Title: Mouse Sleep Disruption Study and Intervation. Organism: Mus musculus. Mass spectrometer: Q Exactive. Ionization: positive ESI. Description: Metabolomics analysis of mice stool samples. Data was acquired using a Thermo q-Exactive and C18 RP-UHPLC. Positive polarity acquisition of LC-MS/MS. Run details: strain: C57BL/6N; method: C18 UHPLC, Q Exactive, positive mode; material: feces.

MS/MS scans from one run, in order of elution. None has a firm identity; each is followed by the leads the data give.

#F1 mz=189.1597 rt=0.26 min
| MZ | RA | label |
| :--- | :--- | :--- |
| 60.0812 | 413 | C3H10N+ |
| 72.0810 | 618 | C4H10N+ |
| 84.0809 | 917 | C5H10N+ |
| 100.0756 | 438 | C5H10NO+ |
| 101.0195 | 75 |  |
| 119.0301 | 247 |  |
| 129.0143 | 128 |  |
| 129.1021 | 141 | C6H13N2O+ |
| 130.0862 | 840 | C6H12NO2+ |
| 137.0406 | 88 |  |
| 144.1129 | 82 |  |
| 147.0249 | 999 |  |
| 148.0259 | 146 |  |
| 161.0519 | 209 |  |
| 165.0356 | 188 |  |
| 171.1491 | 202 | C9H19N2O+ |
| 179.0624 | 88 |  |
| 189.1596 | 478 | precursor |
Ion formula C9H21N2O2+; adduct and structure open.

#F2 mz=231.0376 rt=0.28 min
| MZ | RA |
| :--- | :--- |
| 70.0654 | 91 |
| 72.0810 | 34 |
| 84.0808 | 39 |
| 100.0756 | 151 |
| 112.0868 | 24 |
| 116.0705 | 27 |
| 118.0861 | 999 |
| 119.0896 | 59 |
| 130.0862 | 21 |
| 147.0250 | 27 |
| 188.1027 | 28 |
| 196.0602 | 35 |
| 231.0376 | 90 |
Candidate ion formulas, none certain: C6H12KN2O5+ (61% of fragment height).

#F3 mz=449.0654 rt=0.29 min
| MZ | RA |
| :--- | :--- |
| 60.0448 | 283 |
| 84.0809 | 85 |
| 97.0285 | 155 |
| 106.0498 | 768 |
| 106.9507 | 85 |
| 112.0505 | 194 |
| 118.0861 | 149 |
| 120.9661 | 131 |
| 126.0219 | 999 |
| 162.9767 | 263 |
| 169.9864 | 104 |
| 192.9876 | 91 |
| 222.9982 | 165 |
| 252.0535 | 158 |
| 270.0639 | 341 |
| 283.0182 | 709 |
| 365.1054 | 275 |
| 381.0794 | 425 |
By mass alone: 118.0861 C5H12NO2+, 106.0498 C3H8NO3+, 84.0809 C5H10N+, 60.0448 C2H6NO+.

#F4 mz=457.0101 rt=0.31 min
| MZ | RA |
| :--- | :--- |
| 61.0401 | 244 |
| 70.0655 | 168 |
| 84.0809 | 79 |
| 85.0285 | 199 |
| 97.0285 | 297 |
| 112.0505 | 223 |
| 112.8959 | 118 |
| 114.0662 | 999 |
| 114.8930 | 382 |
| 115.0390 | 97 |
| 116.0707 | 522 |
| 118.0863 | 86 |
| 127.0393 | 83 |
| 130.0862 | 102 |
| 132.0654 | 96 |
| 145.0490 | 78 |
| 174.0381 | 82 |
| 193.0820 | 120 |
By mass alone: 132.0654 C5H10NO3+, 118.0863 C5H12NO2+, 116.0707 C5H10NO2+, 115.0390 C5H7O3+, 85.0285 C4H5O2+, 84.0809 C5H10N+, 70.0655 C4H8N+.

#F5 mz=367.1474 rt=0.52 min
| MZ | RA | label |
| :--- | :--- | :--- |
| 70.0655 | 317 | C4H8N+ |
| 86.0966 | 370 | C5H12N+ |
| 110.0714 | 975 |  |
| 120.0808 | 999 | C8H10N+ |
| 136.0758 | 338 | C8H10NO+ |
| 144.0807 | 517 | C10H10N+ |
| 156.0809 | 362 | C11H10N+ |
| 166.0862 | 547 | C9H12NO2+ |
| 188.0706 | 698 | C11H10NO2+ |
| 202.0863 | 388 | C12H12NO2+ |
| 205.0973 | 295 | C11H13N2O2+ |
| 205.1183 | 338 | C8H17N2O4+ |
| 223.1557 | 657 | C13H21NO2+• |
| 229.0969 | 544 | C13H13N2O2+ |
| 230.0810 | 895 | C13H12NO3+ |
| 247.1076 | 529 | C13H15N2O3+ |
| 251.1499 | 371 |  |
| 367.1520 | 375 | precursor |
Tentative composition C17H23N2O7+. A better scan would help confirm this.
Ranked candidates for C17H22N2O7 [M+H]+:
  0.30 Tryptophan 2-C-mannoside, NC(Cc1c(C2OC(CO)C(O)C(O)C2O)[nH]c2ccccc12)C(=O)O
  0.08 1-beta-D-Glucopyranosyl-L-tryptophan, NC(Cc1cn(C2OC(CO)C(O)C(O)C2O)c2ccccc12)C(=O)O
  0.04 O=C(O)C1Cc2c([nH]c3ccccc23)C(C(O)C(O)C(O)C(O)CO)N1
  0.58 something else

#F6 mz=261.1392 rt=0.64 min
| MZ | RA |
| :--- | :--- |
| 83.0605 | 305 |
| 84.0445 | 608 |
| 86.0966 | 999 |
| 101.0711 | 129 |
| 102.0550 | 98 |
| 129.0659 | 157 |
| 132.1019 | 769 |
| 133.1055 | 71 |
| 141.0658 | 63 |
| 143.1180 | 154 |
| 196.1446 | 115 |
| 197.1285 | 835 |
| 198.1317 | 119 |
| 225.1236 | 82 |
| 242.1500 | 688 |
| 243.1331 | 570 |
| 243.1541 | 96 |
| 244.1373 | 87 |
Candidate ion formulas, none certain: C10H21N4O2S+ (66% of fragment height). By mass alone: 102.0550 C4H8NO2+, 101.0711 C4H9N2O+, 86.0966 C5H12N+, 84.0445 C4H6NO+, 83.0605 C4H7N2+.

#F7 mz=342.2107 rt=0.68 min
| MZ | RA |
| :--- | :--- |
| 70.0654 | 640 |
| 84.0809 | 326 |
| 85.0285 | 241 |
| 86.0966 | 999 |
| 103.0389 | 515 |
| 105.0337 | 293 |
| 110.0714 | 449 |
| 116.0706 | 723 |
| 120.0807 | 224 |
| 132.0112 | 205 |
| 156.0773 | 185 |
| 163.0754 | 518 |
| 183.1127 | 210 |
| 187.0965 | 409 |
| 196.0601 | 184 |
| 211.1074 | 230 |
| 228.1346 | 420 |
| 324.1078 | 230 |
Candidate ion formulas, none certain: C14H32NO8+ (71% of fragment height). By mass alone: 120.0807 C8H10N+, 116.0706 C5H10NO2+, 103.0389 C4H7O3+, 86.0966 C5H12N+, 85.0285 C4H5O2+, 84.0809 C5H10N+, 70.0654 C4H8N+.

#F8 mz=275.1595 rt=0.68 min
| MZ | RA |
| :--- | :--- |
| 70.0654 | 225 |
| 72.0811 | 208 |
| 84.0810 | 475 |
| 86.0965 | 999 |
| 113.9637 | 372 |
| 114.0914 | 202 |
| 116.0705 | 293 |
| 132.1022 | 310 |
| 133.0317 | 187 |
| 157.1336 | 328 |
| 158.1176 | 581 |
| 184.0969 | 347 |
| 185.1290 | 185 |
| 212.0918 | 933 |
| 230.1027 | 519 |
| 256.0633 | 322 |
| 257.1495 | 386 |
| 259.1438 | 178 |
Candidate ion formulas, none certain: C12H23N2O5+ (79% of fragment height). The first would be C12H22N2O5 as [M+H]+. Under C12H23N2O5+: fragments: 257.1495 C12H21N2O4+, 230.1027 C10H16NO5+, 212.0918 C10H14NO4+, 185.1290 C9H17N2O2+, 184.0969 C9H14NO3+, 158.1176 C8H16NO2+, 157.1336 C8H17N2O+, 132.1022 C6H14NO2+, 116.0705 C5H10NO2+, 114.0914 C6H12NO+, 86.0965 C5H12N+, 84.0810 C5H10N+, 72.0811 C4H10N+, 70.0654 C4H8N+. Precursor loses H2O to 257.1495, C2H7N to 230.1027, C3H9NO2 to 184.0969, C8H13NO5 to 72.0811.

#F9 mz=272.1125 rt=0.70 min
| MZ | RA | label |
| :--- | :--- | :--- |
| 70.0654 | 446 | C4H8N+ |
| 72.0811 | 369 | C4H10N+ |
| 84.0810 | 560 | C5H10N+ |
| 85.0285 | 294 | C4H5O2+ |
| 86.0966 | 537 | C5H12N+ |
| 110.0601 | 864 | C6H8NO+ |
| 112.0758 | 408 | C6H10NO+ |
| 116.0706 | 703 | C5H10NO2+ |
| 129.1023 | 320 |  |
| 134.0600 | 653 | C8H8NO+ |
| 152.0704 | 288 | C8H10NO2+ |
| 155.0704 | 406 | C8H11O3+ |
| 167.1180 | 441 |  |
| 171.0763 | 311 |  |
| 185.1283 | 999 |  |
| 226.1061 | 284 | C11H16NO4+ |
| 227.1390 | 763 |  |
| 254.1015 | 274 | C12H16NO5+ |
Tentative composition C12H18NO6+.

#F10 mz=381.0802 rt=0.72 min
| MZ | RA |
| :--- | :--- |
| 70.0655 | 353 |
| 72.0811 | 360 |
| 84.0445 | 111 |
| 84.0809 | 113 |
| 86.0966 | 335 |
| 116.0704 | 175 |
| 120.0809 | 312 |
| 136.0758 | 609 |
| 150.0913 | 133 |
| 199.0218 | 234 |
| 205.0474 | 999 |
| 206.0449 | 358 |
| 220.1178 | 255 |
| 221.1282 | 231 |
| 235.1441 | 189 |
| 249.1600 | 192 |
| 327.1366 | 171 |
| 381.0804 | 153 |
Candidate ion formulas, none certain: C14H19N2NaO7P+ (89% of fragment height). Precursor loses C6H8O6 to 205.0474. By mass alone: 120.0809 C8H10N+, 116.0704 C5H10NO2+, 86.0966 C5H12N+, 84.0809 C5H10N+, 84.0445 C4H6NO+, 72.0811 C4H10N+, 70.0655 C4H8N+.

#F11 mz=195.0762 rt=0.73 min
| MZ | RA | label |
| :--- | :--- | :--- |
| 58.0656 | 20 |  |
| 120.0444 | 999 | C7H6NO+ |
| 121.0284 | 773 | C7H5O2+ |
| 124.0427 | 32 |  |
| 135.0440 | 54 | C8H7O2+ |
| 148.1121 | 27 |  |
| 154.9319 | 25 |  |
| 172.9423 | 76 |  |
| 177.0544 | 24 |  |
| 190.9530 | 54 |  |
[M+H]+ of C9H10N2O3; best candidate, uncertain: 4-Aminohippuric acid, Nc1ccc(C(=O)NCC(=O)O)cc1.
Ranked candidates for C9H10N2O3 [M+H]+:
  0.58 4-Aminohippuric acid, Nc1ccc(C(=O)NCC(=O)O)cc1
  0.42 something else

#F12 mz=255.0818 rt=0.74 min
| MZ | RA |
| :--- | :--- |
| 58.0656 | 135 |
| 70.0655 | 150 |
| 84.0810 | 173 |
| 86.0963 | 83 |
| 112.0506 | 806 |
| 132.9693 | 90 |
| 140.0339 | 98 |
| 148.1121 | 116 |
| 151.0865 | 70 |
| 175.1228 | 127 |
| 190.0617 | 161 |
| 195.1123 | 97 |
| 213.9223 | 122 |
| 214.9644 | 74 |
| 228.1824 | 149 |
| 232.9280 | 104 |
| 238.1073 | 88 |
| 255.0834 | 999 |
By mass alone: 84.0810 C5H10N+, 70.0655 C4H8N+, 58.0656 C3H8N+.

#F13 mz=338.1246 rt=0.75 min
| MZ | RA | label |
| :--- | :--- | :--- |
| 70.0655 | 51 | C4H8N+ |
| 72.0811 | 67 | C4H10N+ |
| 84.0809 | 60 | C5H10N+ |
| 85.0284 | 126 | C4H5O2+ |
| 86.0965 | 69 | C5H12N+ |
| 88.0217 | 121 |  |
| 97.0285 | 53 | C5H5O2+ |
| 120.0807 | 230 | C8H10N+ |
| 129.1024 | 28 |  |
| 130.0320 | 29 |  |
| 134.0271 | 395 |  |
| 158.0601 | 126 | C10H8NO+ |
| 176.0381 | 165 |  |
| 176.0706 | 999 | C10H10NO2+ |
| 177.0750 | 103 |  |
| 177.1025 | 202 |  |
| 205.0972 | 50 |  |
| 338.1280 | 87 |  |
Tentative composition C16H20NO7+. This spectrum alone may not be enough to confirm it.
Ranked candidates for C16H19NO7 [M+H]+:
  0.12 1-DL-(Indole-3-acetyl)-myo-inositol, O=C(Cc1c[nH]c2ccccc12)OC1C(O)C(O)C(O)C(O)C1O
  0.05 Iaa-glucose, O=C(Cc1c[nH]c2ccccc12)OC1OC(CO)C(O)C(O)C1O
  0.83 something else

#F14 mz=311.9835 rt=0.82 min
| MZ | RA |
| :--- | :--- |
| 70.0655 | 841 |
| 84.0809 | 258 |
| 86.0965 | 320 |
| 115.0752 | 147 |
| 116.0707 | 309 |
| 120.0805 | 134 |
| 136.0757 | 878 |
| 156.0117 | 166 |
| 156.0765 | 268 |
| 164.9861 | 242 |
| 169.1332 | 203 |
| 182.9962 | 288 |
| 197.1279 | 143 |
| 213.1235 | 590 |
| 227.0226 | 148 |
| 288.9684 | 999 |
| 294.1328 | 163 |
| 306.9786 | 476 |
By mass alone: 86.0965 C5H12N+, 84.0809 C5H10N+, 70.0655 C4H8N+.

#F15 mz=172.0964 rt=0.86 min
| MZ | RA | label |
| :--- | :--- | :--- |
| 60.0448 | 728 | C2H6NO+ |
| 69.0702 | 431 | C5H9+ |
| 72.0446 | 289 | C3H6NO+ |
| 72.0811 | 242 | C4H10N+ |
| 74.0239 | 615 | C2H4NO2+ |
| 76.0395 | 371 | C2H6NO2+ |
| 84.0808 | 326 | C5H10N+ |
| 89.0710 | 417 |  |
| 89.9399 | 203 |  |
| 113.0596 | 264 | C6H9O2+ |
| 122.0191 | 378 |  |
| 126.0912 | 489 | C7H12NO+ |
| 130.0862 | 776 | C6H12NO2+ |
| 130.9663 | 579 |  |
| 148.9769 | 999 |  |
| 150.0143 | 629 |  |
| 154.0861 | 201 | C8H12NO2+ |
| 172.0966 | 576 | precursor |
Tentative composition C8H14NO3+.
